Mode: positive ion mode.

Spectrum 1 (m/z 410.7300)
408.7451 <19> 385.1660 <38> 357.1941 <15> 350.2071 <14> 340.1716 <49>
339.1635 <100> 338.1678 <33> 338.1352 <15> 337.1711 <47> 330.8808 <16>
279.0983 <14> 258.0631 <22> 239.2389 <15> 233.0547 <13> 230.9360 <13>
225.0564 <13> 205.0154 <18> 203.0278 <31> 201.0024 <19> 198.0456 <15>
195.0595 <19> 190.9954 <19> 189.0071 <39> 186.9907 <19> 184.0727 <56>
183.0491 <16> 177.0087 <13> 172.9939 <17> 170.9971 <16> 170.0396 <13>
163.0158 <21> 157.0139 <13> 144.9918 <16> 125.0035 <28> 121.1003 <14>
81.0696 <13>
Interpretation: Fragments with one fitting formula: 121.1003 C9H13+, 81.0696 C6H9+. No formula scored well. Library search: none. Eluted at 13.2 min.

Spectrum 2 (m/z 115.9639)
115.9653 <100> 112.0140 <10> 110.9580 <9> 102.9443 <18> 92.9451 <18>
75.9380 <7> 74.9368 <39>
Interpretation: Reads as inorganic or metal-containing ion. Confidence 0.80. Eluted at 13.2 min.

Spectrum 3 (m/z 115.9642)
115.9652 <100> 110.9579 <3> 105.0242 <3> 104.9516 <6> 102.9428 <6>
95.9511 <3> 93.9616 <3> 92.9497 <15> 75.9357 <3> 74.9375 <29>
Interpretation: Reads as inorganic or metal-containing ion. Confidence 0.80. Eluted at 13.3 min.

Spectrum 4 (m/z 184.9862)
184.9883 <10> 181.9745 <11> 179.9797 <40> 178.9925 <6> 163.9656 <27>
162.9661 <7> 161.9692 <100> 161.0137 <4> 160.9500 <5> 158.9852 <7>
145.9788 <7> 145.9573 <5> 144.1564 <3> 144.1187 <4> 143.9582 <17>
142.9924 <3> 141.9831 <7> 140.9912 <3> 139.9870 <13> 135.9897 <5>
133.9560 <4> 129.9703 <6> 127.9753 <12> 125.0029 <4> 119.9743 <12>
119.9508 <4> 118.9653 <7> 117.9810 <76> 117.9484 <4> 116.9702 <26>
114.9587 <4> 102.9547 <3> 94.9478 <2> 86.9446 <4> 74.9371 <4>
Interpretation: Reads as inorganic or metal-containing ion. Confidence 0.80. Eluted at 13.3 min.

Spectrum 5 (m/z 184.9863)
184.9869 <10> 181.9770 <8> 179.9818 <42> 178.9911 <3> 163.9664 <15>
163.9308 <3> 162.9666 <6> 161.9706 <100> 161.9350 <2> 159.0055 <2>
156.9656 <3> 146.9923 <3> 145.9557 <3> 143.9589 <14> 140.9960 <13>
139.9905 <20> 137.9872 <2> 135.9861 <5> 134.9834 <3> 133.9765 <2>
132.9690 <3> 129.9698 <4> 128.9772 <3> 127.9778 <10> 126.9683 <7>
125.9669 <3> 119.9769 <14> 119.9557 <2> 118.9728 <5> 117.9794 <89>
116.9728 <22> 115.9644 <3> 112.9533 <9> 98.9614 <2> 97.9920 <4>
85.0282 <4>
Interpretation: Reads as inorganic or metal-containing ion. Confidence 0.80. Eluted at 13.3 min.

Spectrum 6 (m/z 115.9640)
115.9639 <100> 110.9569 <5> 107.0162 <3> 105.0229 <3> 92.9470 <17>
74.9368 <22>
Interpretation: Reads as inorganic or metal-containing ion. Confidence 0.80. Eluted at 13.3 min.

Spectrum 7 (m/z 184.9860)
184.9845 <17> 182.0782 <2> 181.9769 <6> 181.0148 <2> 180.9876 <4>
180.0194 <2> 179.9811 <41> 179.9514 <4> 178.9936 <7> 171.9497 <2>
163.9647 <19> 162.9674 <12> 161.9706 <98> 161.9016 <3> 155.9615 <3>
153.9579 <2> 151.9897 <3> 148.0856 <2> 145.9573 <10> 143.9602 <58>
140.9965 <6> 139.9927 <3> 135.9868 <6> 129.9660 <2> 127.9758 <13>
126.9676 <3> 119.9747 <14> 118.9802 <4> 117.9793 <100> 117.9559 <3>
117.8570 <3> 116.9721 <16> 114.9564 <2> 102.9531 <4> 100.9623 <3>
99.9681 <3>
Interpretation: Reads as inorganic or metal-containing ion. Confidence 0.80. Eluted at 13.3 min.

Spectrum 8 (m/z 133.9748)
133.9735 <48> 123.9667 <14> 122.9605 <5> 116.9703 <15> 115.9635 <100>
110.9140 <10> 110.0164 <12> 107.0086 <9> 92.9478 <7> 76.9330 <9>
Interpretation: Reads as inorganic or metal-containing ion. Confidence 0.80. Eluted at 13.3 min.

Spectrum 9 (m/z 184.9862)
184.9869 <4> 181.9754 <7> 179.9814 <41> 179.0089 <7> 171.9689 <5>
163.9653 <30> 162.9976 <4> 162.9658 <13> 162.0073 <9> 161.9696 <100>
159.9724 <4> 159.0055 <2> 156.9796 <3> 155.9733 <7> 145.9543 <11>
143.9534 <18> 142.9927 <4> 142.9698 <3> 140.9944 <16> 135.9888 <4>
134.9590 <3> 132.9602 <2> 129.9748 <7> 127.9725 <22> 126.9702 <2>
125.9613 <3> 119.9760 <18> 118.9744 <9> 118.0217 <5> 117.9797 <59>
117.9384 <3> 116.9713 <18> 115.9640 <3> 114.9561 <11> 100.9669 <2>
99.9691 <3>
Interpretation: Reads as inorganic or metal-containing ion. Confidence 0.80. Eluted at 13.3 min.

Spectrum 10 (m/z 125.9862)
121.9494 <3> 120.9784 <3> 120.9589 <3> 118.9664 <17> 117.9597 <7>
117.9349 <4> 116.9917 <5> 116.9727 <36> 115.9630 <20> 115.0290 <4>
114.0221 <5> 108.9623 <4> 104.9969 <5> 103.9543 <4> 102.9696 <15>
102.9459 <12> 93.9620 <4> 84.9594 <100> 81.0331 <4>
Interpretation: Reads as inorganic or metal-containing ion. Confidence 0.80. Eluted at 13.3 min.

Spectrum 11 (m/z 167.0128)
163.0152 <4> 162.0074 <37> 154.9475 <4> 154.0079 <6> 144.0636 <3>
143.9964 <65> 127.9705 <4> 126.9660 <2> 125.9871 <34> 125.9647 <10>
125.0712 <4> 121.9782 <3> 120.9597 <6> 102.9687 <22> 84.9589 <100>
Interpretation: Reads as inorganic or metal-containing ion. Confidence 0.80. Eluted at 13.4 min.

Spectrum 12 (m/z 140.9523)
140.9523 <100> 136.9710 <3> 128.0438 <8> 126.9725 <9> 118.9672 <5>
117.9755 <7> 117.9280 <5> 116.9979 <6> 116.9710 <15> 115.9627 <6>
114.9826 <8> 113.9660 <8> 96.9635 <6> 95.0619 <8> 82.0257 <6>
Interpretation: Reads as inorganic or metal-containing ion. A better scan would help confirm this. Confidence 0.65. Eluted at 13.4 min.

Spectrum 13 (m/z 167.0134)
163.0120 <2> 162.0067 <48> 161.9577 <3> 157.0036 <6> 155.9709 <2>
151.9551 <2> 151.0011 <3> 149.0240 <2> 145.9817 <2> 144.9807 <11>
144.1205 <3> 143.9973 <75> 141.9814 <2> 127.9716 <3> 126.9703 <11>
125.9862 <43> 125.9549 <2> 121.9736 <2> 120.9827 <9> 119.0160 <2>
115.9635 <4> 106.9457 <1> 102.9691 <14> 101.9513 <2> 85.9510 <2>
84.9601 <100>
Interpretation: Reads as inorganic or metal-containing ion. Confidence 0.80. Eluted at 13.4 min.

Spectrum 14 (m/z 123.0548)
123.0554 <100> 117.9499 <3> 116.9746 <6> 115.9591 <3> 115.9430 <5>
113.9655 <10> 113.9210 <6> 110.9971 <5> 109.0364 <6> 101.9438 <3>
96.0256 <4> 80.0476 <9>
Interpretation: The ion is C6H7N2O+. A better scan would help confirm this. Eluted at 13.4 min.

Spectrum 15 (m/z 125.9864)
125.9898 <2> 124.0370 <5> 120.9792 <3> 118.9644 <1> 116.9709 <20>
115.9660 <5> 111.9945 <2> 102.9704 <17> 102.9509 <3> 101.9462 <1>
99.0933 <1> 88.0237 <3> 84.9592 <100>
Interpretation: Reads as inorganic or metal-containing ion. Confidence 0.80. Eluted at 13.4 min.

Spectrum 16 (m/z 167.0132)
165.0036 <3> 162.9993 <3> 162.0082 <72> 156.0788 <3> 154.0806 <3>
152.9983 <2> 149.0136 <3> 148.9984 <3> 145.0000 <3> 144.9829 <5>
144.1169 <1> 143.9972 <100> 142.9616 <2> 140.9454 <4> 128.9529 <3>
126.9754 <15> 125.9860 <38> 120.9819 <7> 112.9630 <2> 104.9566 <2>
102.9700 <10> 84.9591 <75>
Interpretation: Reads as inorganic or metal-containing ion. Confidence 0.80. Eluted at 13.4 min.

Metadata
Source: Mus musculus
Acquired on: maXis
Material: fetal liver
Treatment: poly I:C, no Streptococcus
Data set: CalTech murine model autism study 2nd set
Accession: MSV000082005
